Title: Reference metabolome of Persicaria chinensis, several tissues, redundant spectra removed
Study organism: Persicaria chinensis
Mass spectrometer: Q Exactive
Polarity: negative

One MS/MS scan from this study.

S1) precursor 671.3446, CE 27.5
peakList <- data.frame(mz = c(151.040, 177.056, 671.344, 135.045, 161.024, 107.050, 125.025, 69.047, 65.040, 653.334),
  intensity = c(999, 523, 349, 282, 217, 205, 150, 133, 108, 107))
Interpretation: Best ion formula, uncertain: C37H51O11-. Confidence 0.75.
Peak formulas, by exact mass: 65.040 C5H5-; 107.050 C7H7O-; 125.025 C6H5O3-; 135.045 C8H7O2-; 151.040 C8H7O3-; 161.024 C9H5O3-; 177.056 C10H9O3-; 653.334 C37H49O10- (H2O lost); 671.344 precursor
